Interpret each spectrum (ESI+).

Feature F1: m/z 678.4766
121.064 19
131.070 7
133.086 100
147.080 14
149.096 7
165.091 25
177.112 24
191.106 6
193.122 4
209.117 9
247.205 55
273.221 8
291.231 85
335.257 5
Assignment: Tentatively CCCCCCCCCc1ccc(OCCOCCOCCOCCOCCOCCOCCOCCOCCOCCO)cc1 or a related isomer (C35H64O11, [M+NH4]+). Likely class: Phenol ethers. RT = 384 s.
Candidates for C35H64O11 [M+NH4]+, with the chance of each: CCCCCCCCCc1ccc(OCCOCCOCCOCCOCCOCCOCCOCCOCCOCCO)cc1 (0.34) | CC(C)CC(C)CC(C)c1ccc(OCCOCCOCCOCCOCCOCCOCCOCCOCCOCCO)cc1 (0.06) | CCC(C)CCC(CC)c1ccc(OCCOCCOCCOCCOCCOCCOCCOCCOCCOCCO)cc1 (0.06) | CCCCCCC(C)(C)c1ccc(OCCOCCOCCOCCOCCOCCOCCOCCOCCOCCO)cc1 (0.04) | CC(C)CCCCCCc1ccc(OCCOCCOCCOCCOCCOCCOCCOCCOCCOCCO)cc1 (0.03) | none of these (0.47)
Peaks: 121.064 = C8H9O+ | 131.070 = C6H11O3+ | 133.086 = C6H13O3+ | 147.080 = C10H11O+ | 149.096 = C10H13O+ | 165.091 = C10H13O2+ | 177.112 = C8H17O4+ | 191.106 = C12H15O2+ | 193.122 = C12H17O2+ | 209.117 = C12H17O3+ | 247.205 = C17H27O+ | 273.221 = C19H29O+ | 291.231 = C19H31O2+ | 335.257 = C21H35O3+

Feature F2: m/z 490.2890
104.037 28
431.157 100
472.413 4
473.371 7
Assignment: Ion formula C22H46NNaO7P+; adduct and structure open. This scan alone may not settle the call. Some main peaks are unassigned, so the spectrum may be mixed. RT = 377 s

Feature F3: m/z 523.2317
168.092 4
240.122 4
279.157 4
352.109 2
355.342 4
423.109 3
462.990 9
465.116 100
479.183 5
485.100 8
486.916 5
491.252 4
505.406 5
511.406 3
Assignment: Best ion formula, uncertain: C28H36NaO8+. This scan alone may not settle the call. Some main peaks are unassigned, so the spectrum may be mixed. RT = 265 s

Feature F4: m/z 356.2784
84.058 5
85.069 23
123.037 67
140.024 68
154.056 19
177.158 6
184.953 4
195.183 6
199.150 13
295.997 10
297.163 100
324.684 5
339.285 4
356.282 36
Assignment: Best ion formula, uncertain: C20H38NO4+. This scan alone may not settle the call. Some main peaks are unassigned, so the spectrum may be mixed. RT = 251 s

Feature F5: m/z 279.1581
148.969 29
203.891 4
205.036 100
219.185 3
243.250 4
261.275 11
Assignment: Ion formula C16H23O4+; adduct and structure open. This scan alone may not settle the call. Some main peaks are unassigned, so the spectrum may be mixed. RT = 298 s

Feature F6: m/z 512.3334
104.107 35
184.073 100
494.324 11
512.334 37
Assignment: A weak lead: LPC 16:0;O, C24H50NO8P, [M+H]+. RT = 215 s.
Peaks: 104.107 = C5H14NO+ | 184.073 = C5H15NO4P+ | 494.324 = C24H49NO7P+ | 512.334 = precursor

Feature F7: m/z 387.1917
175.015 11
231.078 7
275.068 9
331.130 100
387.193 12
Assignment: Mass differences fit C4H8 to 331.130. Candidate ion formulas, none certain: C19H32O6P+ (100% of fragment height). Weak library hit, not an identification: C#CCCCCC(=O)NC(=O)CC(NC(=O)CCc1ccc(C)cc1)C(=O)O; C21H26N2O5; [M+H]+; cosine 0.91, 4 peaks. RT = 273 s

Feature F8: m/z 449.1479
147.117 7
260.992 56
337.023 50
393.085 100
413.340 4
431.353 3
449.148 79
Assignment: Mass differences fit C4H8 to 393.085. Fragments with one fitting formula: 147.117 C11H15+. Formula: undetermined. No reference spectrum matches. RT = 302 s

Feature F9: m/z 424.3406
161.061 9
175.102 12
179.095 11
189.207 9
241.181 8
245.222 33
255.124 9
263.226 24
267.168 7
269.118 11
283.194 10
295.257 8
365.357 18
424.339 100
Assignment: Best ion formula, uncertain: C25H46NO4+. This scan alone may not settle the call. RT = 392 s

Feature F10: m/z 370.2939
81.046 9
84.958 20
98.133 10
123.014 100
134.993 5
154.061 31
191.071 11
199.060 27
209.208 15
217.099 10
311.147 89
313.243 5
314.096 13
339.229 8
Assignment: Ion formula C21H40NO4+; adduct and structure open. This scan alone may not settle the call. Some main peaks are unassigned, so the spectrum may be mixed. RT = 296 s

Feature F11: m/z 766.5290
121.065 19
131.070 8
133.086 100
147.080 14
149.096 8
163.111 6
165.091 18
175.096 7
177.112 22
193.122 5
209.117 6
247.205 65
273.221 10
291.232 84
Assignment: Tentatively CCCCCCCCCc1ccc(OCCOCCOCCOCCOCCOCCOCCOCCOCCOCCOCCOCCO)cc1 or a related isomer (C39H72O13, [M+NH4]+). Likely class: Phenol ethers. RT = 375 s.
Candidates for C39H72O13 [M+NH4]+, with the chance of each: CCCCCCCCCc1ccc(OCCOCCOCCOCCOCCOCCOCCOCCOCCOCCOCCOCCO)cc1 (0.36) | CCC(C)CCC(CC)c1ccc(OCCOCCOCCOCCOCCOCCOCCOCCOCCOCCOCCOCCO)cc1 (0.04) | CCCCCCC(C)(C)c1ccc(OCCOCCOCCOCCOCCOCCOCCOCCOCCOCCOCCOCCO)cc1 (0.03) | none of these (0.57)
Peaks: 121.065 = C8H9O+ | 131.070 = C6H11O3+ | 133.086 = C6H13O3+ | 147.080 = C10H11O+ | 149.096 = C10H13O+ | 163.111 = C11H15O+ | 165.091 = C10H13O2+ | 175.096 = C8H15O4+ | 177.112 = C8H17O4+ | 193.122 = C12H17O2+ | 209.117 = C12H17O3+ | 247.205 = C17H27O+ | 273.221 = C19H29O+ | 291.232 = C19H31O2+

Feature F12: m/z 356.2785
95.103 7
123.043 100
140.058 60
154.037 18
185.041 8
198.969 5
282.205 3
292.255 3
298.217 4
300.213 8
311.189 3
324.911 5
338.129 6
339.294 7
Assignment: Best ion formula, uncertain: C20H38NO4+. RT = 344 s.
Peaks: 123.043 = C7H7O2+

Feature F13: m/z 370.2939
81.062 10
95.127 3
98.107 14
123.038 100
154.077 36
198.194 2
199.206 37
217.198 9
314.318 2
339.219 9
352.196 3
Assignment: Best ion formula, uncertain: C21H40NO4+. This scan alone may not settle the call. RT = 249 s

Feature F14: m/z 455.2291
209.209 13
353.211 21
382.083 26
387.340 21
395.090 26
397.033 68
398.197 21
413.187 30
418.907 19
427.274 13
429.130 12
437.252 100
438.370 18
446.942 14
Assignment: Best ion formula, uncertain: C25H27N8O+. This scan alone may not settle the call. Some main peaks are unassigned, so the spectrum may be mixed. RT = 285 s

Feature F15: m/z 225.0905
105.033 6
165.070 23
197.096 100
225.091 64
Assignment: Tentatively methyl 2-hydroxy-2,2-diphenylacetate, COC(=O)C(O)(c1ccccc1)c1ccccc1 (C15H14O3, [M+H-H2O]+). RT = 260 s.
Candidates for C15H14O3 [M+H-H2O]+, with the chance of each: methyl 2-hydroxy-2,2-diphenylacetate, COC(=O)C(O)(c1ccccc1)c1ccccc1 (0.69) | none of these (0.31)
Peaks: 105.033 = C7H5O+ | 165.070 = C13H9+ | 197.096 = C14H13O+ | 225.091 = precursor

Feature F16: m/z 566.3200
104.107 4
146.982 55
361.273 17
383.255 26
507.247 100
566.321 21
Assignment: Probably LPC 20:4, C28H50NO7P, as [M+Na]+. RT = 388 s.
Peaks: 146.982 = C2H5NaO4P+ | 361.273 = C23H37O3+ | 507.247 = C25H41NaO7P+ | 566.321 = precursor

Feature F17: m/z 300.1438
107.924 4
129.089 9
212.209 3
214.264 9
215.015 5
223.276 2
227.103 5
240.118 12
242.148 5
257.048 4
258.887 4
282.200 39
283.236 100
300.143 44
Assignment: Best ion formula, uncertain: C14H22NO6+. This scan alone may not settle the call. Some main peaks are unassigned, so the spectrum may be mixed. RT = 246 s

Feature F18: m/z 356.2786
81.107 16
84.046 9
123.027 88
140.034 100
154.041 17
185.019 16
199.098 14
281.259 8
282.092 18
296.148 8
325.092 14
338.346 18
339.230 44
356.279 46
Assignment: Best ion formula, uncertain: C20H38NO4+. This scan alone may not settle the call. Some main peaks are unassigned, so the spectrum may be mixed. RT = 369 s

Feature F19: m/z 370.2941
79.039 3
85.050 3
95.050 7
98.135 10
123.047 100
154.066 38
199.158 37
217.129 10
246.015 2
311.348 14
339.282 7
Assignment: Best ion formula, uncertain: C21H40NO4+. RT = 317 s

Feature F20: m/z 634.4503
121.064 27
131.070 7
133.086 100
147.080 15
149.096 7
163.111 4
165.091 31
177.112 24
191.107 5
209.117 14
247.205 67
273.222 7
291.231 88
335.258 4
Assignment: Tentatively Nonoxynol-9, CCCCCCCCCc1ccc(OCCOCCOCCOCCOCCOCCOCCOCCOCCO)cc1 (C33H60O10, [M+NH4]+). Likely class: Phenol ethers. RT = 389 s.
Candidates for C33H60O10 [M+NH4]+, with the chance of each: Nonoxynol-9, CCCCCCCCCc1ccc(OCCOCCOCCOCCOCCOCCOCCOCCOCCO)cc1 (0.52) | CCC(C)CCC(CC)c1ccc(OCCOCCOCCOCCOCCOCCOCCOCCOCCO)cc1 (0.07) | CCC(C)CC(C)(CC)c1ccc(OCCOCCOCCOCCOCCOCCOCCOCCOCCO)cc1 (0.06) | CCCCCCC(C)(C)c1ccc(OCCOCCOCCOCCOCCOCCOCCOCCOCCO)cc1 (0.05) | none of these (0.30)
Peaks: 121.064 = C8H9O+ | 131.070 = C6H11O3+ | 133.086 = C6H13O3+ | 147.080 = C10H11O+ | 149.096 = C10H13O+ | 163.111 = C11H15O+ | 165.091 = C10H13O2+ | 177.112 = C8H17O4+ | 191.107 = C12H15O2+ | 209.117 = C12H17O3+ | 247.205 = C17H27O+ | 273.222 = C19H29O+ | 291.231 = C19H31O2+ | 335.258 = C21H35O3+

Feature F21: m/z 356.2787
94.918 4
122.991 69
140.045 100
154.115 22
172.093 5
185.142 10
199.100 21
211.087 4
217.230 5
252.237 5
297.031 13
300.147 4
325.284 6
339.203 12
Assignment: Best ion formula, uncertain: C20H38NO4+. This scan alone may not settle the call. Some main peaks are unassigned, so the spectrum may be mixed. RT = 313 s

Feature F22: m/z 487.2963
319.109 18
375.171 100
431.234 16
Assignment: Tentatively CC(C)(C)c1cc2c(c(C(C)(C)C)c1)OP(=O)(O)Oc1c(cc(C(C)(C)C)cc1C(C)(C)C)C2 (C29H43O4P, [M+H]+). Likely class: Organic phosphoric acids and derivatives. RT = 339 s.
Candidates for C29H43O4P [M+H]+, with the chance of each: CC(C)(C)c1cc2c(c(C(C)(C)C)c1)OP(=O)(O)Oc1c(cc(C(C)(C)C)cc1C(C)(C)C)C2 (0.53) | CC(C)(C)c1ccc2c(C(C)(C)C)c1Cc1c(C(C)(C)C)ccc(c1C(C)(C)C)OP(=O)(O)O2 (0.04) | COP1(=O)Oc2c(cc(C(C)(C)C)cc2C(C)(C)C)-c2cc(C(C)(C)C)cc(C(C)(C)C)c2O1 (0.04) | CC(C)(C)c1cc2c(c(C(C)(C)C)c1)Cc1c(cc(C(C)(C)C)cc1C(C)(C)C)OP(=O)(O)O2 (0.04) | none of these (0.35)
Peaks: 319.109 = C17H20O4P+ | 375.171 = C21H28O4P+ | 431.234 = C25H36O4P+

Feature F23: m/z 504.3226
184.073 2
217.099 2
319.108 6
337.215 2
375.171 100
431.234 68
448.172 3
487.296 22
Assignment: Best ion formula, uncertain: C29H47NO4P+. RT = 321 s.
Candidates for C29H43O4P [M+NH4]+, with the chance of each: CC(C)(C)c1cc2c(c(C(C)(C)C)c1)OP(=O)(O)Oc1c(cc(C(C)(C)C)cc1C(C)(C)C)C2 (0.47) | none of these (0.53)
Peaks: 319.108 = C17H20O4P+ | 375.171 = C21H28O4P+ | 431.234 = C25H36O4P+ | 487.296 = C29H44O4P+

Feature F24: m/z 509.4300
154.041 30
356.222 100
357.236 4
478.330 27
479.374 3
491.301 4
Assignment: Best ion formula, uncertain: C30H57N2O4+. This scan alone may not settle the call. RT = 213 s

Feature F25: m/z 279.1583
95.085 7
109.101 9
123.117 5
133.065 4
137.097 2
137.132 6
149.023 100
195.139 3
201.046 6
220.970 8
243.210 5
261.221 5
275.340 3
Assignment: Tentatively Dibutyl phthalate, CCCCOC(=O)c1ccccc1C(=O)OCCCC or a related isomer (C16H22O4, [M+H]+). Likely class: Benzene and substituted derivatives. RT = 208 s.
Candidates for C16H22O4 [M+H]+, with the chance of each: Dibutyl phthalate, CCCCOC(=O)c1ccccc1C(=O)OCCCC (0.50) | Diisobutyl phthalate, CC(C)COC(=O)c1ccccc1C(=O)OCC(C)C (0.07) | MEHP, CCCCC(CC)COC(=O)c1ccccc1C(=O)O (0.05) | none of these (0.38)
Peaks: 95.085 = C7H11+ | 109.101 = C8H13+ | 123.117 = C9H15+ | 133.065 = C9H9O+ | 137.132 = C10H17+ | 149.023 = C8H5O3+

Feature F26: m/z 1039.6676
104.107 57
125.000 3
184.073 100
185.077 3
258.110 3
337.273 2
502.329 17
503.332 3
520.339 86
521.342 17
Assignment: Best ion formula, uncertain: C52H101N2O14P2+. Likely class: Glycerophospholipids. RT = 406 s.
Peaks: 104.107 = C5H14NO+ | 184.073 = C5H15NO4P+

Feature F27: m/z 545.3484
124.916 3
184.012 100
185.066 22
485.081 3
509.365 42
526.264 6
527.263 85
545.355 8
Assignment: Best ion formula, uncertain: C31H50N2O4P+. Another ion of the same compound would help confirm this. Some main peaks are unassigned, so the spectrum may be mixed. RT = 379 s

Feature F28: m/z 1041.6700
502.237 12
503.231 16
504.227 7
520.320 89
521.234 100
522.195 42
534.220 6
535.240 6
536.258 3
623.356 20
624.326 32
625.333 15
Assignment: Best ion formula, uncertain: C52H101N2O14P2+. What was isolated is the M+2 isotope of that ion. RT = 407 s

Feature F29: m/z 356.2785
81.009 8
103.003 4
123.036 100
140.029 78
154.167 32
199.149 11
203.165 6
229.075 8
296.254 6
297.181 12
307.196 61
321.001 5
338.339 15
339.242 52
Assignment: Best ion formula, uncertain: C20H38NO4+. This scan alone may not settle the call. Some main peaks are unassigned, so the spectrum may be mixed. RT = 281 s

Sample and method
Mass spectrometer: LTQ Velos ETD
Run type: pooled QC
Method: LC-MS/MS lipidomics, positive mode
Title: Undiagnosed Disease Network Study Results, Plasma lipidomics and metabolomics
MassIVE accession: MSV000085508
